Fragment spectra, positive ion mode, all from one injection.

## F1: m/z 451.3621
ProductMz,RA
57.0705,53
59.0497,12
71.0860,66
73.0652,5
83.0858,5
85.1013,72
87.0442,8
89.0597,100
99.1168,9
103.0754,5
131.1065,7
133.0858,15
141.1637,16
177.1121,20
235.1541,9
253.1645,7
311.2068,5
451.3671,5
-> Tentatively Hexaethylene glycol monododecyl ether, CCCCCCCCCCCCOCCOCCOCCOCCOCCOCCO or a related isomer (C24H50O7, [M+H]+). Class: Organooxygen compounds. (p = 0.53). RT = 14.2 min Energy setting: 30.
Ranked candidates for C24H50O7 [M+H]+: 53% Hexaethylene glycol monododecyl ether, CCCCCCCCCCCCOCCOCCOCCOCCOCCOCCO | 47% none of these

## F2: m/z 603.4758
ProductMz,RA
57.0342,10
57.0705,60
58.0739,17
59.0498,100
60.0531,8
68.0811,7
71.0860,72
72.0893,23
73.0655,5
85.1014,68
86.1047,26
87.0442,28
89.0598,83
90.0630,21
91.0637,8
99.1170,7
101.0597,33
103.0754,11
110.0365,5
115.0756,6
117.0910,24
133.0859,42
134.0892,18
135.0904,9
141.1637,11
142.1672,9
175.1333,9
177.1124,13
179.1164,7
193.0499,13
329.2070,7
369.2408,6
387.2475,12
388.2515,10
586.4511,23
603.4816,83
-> Mass differences fit NH3 to 586.4511. Tentative composition C29H67N2O10+. Another ion of the same compound would help confirm this. (p = 0.64). RT = 14.2 min Energy setting: 30.

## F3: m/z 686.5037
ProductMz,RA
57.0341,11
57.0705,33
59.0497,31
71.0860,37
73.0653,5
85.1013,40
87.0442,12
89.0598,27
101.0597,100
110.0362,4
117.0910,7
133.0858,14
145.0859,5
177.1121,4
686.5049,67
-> Tentative composition C34H72NO12+. (p = 0.50). RT = 14.2 min Energy setting: 30.

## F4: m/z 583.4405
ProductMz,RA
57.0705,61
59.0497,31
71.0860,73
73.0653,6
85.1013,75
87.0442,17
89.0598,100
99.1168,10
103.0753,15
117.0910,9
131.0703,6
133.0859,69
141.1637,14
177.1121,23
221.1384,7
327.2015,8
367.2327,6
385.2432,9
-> Likely Polidocanol, CCCCCCCCCCCCOCCOCCOCCOCCOCCOCCOCCOCCOCCO or a close isomer (C30H62O10, [M+H]+). Class: Organooxygen compounds. (p = 0.84). RT = 14.2 min Energy setting: 30.
Ranked candidates for C30H62O10 [M+H]+: 84% Polidocanol, CCCCCCCCCCCCOCCOCCOCCOCCOCCOCCOCCOCCOCCO | 16% none of these

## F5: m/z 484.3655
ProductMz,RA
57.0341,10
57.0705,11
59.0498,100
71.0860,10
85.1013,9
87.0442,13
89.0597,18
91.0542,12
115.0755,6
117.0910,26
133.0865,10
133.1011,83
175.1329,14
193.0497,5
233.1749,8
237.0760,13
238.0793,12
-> Low-mass fragments fit 133.1011 C10H13+, 117.0910 C6H13O2+, 89.0597 C4H9O2+, 87.0442 C4H7O2+, 59.0498 C3H7O+. Often a marker: 89.0597 (polyethylene glycol unit); isomers are possible. RT = 14.2 min Energy setting: 30.

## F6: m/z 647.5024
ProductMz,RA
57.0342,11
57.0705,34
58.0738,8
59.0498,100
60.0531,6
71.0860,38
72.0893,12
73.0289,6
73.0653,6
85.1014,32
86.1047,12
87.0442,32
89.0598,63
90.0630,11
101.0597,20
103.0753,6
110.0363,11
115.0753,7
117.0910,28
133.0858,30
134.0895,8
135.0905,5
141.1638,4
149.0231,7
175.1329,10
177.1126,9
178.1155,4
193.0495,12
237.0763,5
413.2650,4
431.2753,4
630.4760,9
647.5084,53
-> Low-mass fragments fit 89.0598 C4H9O2+, 85.1014 C6H13+, 71.0860 C5H11+, 59.0498 C3H7O+, 57.0705 C4H9+. Often a marker: 89.0598 (polyethylene glycol unit); isomers are possible. RT = 14.2 min Energy setting: 30.

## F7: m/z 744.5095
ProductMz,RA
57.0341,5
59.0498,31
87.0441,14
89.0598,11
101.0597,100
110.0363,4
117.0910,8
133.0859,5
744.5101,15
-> Low-mass fragments fit 117.0910 C6H13O2+, 101.0597 C5H9O2+, 89.0598 C4H9O2+, 87.0441 C4H7O2+, 59.0498 C3H7O+. Ranked ion formulas (unconfirmed): C36H74NO14+ (score 0.55, explains 97%). Top candidate: [M+NH4]+ of C36H70O14. RT = 14.2 min Energy setting: 30.

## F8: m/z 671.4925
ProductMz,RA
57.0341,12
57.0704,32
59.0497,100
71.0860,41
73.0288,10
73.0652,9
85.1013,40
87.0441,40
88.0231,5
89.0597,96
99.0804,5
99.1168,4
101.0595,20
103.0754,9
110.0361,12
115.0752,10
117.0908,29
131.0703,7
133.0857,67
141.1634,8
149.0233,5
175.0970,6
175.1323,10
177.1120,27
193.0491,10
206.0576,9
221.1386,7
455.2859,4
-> Ion C34H71O12+, likely [M+H]+ of C34H70O12; structure open. Class: Organooxygen compounds. (p = 0.84). RT = 14.1 min Energy setting: 30.
Ranked candidates for C34H70O12 [M+H]+: 11% CCCCCCCCCCOCC(C)OCC(C)OCCOCCOCCOCCOCCOCCOCCOCCOCCO (in silico) | 6% CCCCCCCCCCCCOCCOCCOCCOCCOCCOCCOCCOCCOCCOCCOCCO | 83% none of these

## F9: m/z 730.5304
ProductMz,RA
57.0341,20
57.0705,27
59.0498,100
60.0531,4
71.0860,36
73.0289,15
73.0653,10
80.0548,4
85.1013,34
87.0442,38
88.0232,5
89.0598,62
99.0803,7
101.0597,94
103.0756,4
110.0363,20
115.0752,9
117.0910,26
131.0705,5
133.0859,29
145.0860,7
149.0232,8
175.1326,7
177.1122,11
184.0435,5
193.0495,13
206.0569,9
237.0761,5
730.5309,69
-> Ion C36H76NO13+, likely [M+NH4]+ of C36H72O13; structure open. (p = 0.76). RT = 14.2 min Energy setting: 30.
Ranked candidates for C36H72O13 [M+NH4]+: 11% CC(O)COC(C)COC(C)COC(C)COC(C)COC(C)COC(C)COC(C)COC(C)COC(C)COC(C)COCC1CO1 (in silico) | 3% CC(CO)OCC(C)OCC(C)OCC(C)OCC(C)OCC(C)OCC(C)OCC(C)OCC(C)OCC(C)OCC(C)OCC1CO1 (in silico) | 86% none of these

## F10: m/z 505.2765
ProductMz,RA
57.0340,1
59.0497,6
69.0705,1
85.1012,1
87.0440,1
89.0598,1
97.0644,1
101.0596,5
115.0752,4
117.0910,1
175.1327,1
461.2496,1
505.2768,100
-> Low-mass fragments fit 117.0910 C6H13O2+, 115.0752 C6H11O2+, 101.0596 C5H9O2+, 89.0598 C4H9O2+, 59.0497 C3H7O+. Often a marker: 89.0598 (polyethylene glycol unit); isomers are possible. Ranked ion formulas (unconfirmed): C21H46O11P+ (score 0.55, explains 100%); C23H41N2O10+ (score 0.25, explains 100%); C26H42NaO8+ (score 0.14, explains 100%). Top candidate: [M+H]+ of C21H45O11P. RT = 14.2 min Energy setting: 30.

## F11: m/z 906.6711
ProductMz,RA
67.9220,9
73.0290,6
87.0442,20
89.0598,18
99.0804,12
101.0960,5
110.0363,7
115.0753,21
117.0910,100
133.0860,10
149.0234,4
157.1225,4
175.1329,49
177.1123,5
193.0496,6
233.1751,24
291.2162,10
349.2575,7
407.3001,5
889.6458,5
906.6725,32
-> Likely CC(O)COC(C)COC(C)COC(C)COC(C)COC(C)COC(C)COC(C)COC(C)COC(C)COC(C)COC(C)COC(C)COC(C)COC(C)CO (C45H92O16, [M+NH4]+). Class: Organooxygen compounds. A better scan would help confirm this. (p = 0.72). RT = 14.2 min Energy setting: 30.
Ranked candidates for C45H92O16 [M+NH4]+: 72% CC(O)COC(C)COC(C)COC(C)COC(C)COC(C)COC(C)COC(C)COC(C)COC(C)COC(C)COC(C)COC(C)COC(C)COC(C)CO | 28% none of these

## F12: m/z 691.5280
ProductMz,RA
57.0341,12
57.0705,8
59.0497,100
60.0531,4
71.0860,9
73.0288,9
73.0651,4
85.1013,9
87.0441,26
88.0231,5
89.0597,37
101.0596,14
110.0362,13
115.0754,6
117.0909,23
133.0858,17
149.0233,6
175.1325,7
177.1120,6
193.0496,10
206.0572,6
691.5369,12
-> Low-mass fragments fit 133.0858 C6H13O3+, 117.0909 C6H13O2+, 89.0597 C4H9O2+, 87.0441 C4H7O2+, 59.0497 C3H7O+. Often a marker: 133.0858 (polyethylene glycol unit), 89.0597 (polyethylene glycol unit); isomers are possible. Ranked ion formulas (unconfirmed): C38H76O8P+ (score 0.48, explains 94%). The spectrum may be mixed. RT = 14.1 min Energy setting: 30.

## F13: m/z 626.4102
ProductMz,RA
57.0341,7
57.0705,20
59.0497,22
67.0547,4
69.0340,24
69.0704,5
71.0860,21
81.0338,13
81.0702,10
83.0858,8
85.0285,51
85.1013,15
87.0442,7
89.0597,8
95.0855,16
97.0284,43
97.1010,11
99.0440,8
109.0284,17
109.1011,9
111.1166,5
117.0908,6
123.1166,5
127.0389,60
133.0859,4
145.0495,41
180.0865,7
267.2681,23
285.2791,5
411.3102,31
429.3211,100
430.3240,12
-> Tentatively CCCCCCCCCCCCCCCCCC(=O)OCC1OC(OC2OC(CO)C(O)C(O)C2O)C(O)C(O)C1O or a related isomer (C30H56O12, [M+NH4]+). (p = 0.52). RT = 14.2 min Energy setting: 30.

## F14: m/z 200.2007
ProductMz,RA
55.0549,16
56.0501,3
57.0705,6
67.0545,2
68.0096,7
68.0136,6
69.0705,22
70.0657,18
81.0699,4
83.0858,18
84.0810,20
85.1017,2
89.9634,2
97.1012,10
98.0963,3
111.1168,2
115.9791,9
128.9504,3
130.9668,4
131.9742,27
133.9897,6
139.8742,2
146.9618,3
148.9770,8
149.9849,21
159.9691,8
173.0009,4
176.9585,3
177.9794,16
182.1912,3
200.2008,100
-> Tentative composition C12H26NO+. RT = 14.2 min Energy setting: 30.

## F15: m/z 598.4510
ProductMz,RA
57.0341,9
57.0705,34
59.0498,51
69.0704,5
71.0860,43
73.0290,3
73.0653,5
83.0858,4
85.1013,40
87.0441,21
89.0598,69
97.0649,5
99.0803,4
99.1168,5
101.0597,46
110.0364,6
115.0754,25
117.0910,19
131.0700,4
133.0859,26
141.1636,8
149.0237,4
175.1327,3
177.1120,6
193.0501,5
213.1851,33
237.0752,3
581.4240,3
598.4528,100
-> Ion C30H64NO10+, likely [M+NH4]+ of C30H60O10; structure open. (p = 0.76). RT = 14.1 min Energy setting: 30.

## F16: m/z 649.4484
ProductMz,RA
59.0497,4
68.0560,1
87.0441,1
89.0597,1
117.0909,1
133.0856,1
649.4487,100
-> Ion C32H66NaO11+, likely [M+Na]+ of C32H66O11; structure open. Another ion of the same compound would help confirm this. (p = 0.79). RT = 14.1 min Energy setting: 30.

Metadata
MS platform: Thermo Scientific Q Exactive Plus
